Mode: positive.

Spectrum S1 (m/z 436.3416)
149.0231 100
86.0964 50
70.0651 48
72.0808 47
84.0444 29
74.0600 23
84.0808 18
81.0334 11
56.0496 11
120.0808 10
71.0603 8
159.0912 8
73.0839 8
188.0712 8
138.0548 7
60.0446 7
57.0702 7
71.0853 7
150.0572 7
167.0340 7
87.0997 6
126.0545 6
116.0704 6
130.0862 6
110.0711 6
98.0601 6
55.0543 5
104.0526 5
The ion is C26H46NO4+. This scan alone may not settle the call. Elutes at 2.0 min.
Annotated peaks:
- 188.0712 = C11H10NO2+
- 167.0340 = C8H7O4+
- 149.0231 = C8H5O3+
- 81.0334 = C5H5O+
- 71.0853 = C5H11+
- 57.0702 = C4H9+
- 55.0543 = C4H7+

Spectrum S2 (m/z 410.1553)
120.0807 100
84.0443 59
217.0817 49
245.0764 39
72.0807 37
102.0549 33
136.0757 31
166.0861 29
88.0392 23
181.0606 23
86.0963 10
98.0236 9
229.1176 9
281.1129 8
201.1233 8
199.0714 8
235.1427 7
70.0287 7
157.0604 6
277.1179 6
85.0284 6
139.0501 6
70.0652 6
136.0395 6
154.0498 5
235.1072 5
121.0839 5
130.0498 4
Tentatively Asp-Glu-Phe, NC(CC(=O)O)C(=O)NC(CCC(=O)O)C(=O)NC(Cc1ccccc1)C(=O)O or a related isomer (C18H23N3O8, [M+H]+). Likely class: Polypeptides. Elutes at 2.0 min.
Annotated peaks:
- 281.1129 = C13H17N2O5+
- 277.1179 = C14H17N2O4+
- 245.0764 = C9H13N2O6+
- 235.1072 = C12H15N2O3+
- 229.1176 = C10H17N2O4+
- 217.0817 = C8H13N2O5+
- 201.1233 = C9H17N2O3+
- 199.0714 = C8H11N2O4+
- 181.0606 = C8H9N2O3+
- 166.0861 = C9H12NO2+
- 157.0604 = C6H9N2O3+
- 154.0498 = C7H8NO3+
- 139.0501 = C6H7N2O2+
- 136.0757 = C8H10NO+
- 136.0395 = C7H6NO2+
- 130.0498 = C5H8NO3+
- 120.0807 = C8H10N+
- 102.0549 = C4H8NO2+
- 98.0236 = C4H4NO2+
- 88.0392 = C3H6NO2+
- 86.0963 = C5H12N+
- 85.0284 = C4H5O2+
- 84.0443 = C4H6NO+
- 72.0807 = C4H10N+
- 70.0652 = C4H8N+
- 70.0287 = C3H4NO+
Ranked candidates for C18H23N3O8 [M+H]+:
- Asp-Glu-Phe, NC(CC(=O)O)C(=O)NC(CCC(=O)O)C(=O)NC(Cc1ccccc1)C(=O)O, p=61%
- something else, p=39%

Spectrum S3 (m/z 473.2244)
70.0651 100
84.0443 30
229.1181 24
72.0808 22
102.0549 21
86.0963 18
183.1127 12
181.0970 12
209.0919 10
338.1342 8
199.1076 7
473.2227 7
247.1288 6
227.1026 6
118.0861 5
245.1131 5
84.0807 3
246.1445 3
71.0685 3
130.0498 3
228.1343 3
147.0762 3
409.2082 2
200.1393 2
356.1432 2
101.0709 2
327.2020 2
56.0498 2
C20H33N4O9+; most likely C20H32N4O9 as [M+H]+. No structure assigned. Likely class: Polypeptides. This scan alone may not settle the call. Elutes at 2.1 min.
Annotated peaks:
- 473.2227 = precursor
- 338.1342 = C15H20N3O6+
- 247.1288 = C10H19N2O5+
- 245.1131 = C10H17N2O5+
- 229.1181 = C10H17N2O4+
- 227.1026 = C10H15N2O4+
- 209.0919 = C10H13N2O3+
- 199.1076 = C9H15N2O3+
- 183.1127 = C9H15N2O2+
- 181.0970 = C9H13N2O2+
- 118.0861 = C5H12NO2+
- 102.0549 = C4H8NO2+
- 86.0963 = C5H12N+
- 84.0443 = C4H6NO+
- 72.0808 = C4H10N+
- 70.0651 = C4H8N+
Ranked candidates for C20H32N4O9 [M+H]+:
- CCC(C)C(NC(=O)C(N)CC(=O)O)C(=O)N1CCCC1C(=O)NC(CCC(=O)O)C(=O)O (in silico), p=9%
- CC(C)CC(NC(=O)C(N)CC(=O)O)C(=O)N1CCCC1C(=O)NC(CCC(=O)O)C(=O)O (in silico), p=3%
- something else, p=88%

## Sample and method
Organism: Mus musculus
Instrument: Q Exactive
Material: small intestine contents
Treatment: Trypanosoma cruzi infection
Time: 12 days post infection
Method: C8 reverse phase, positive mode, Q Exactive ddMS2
Study: Mice GIMap Small-Intestine Positive
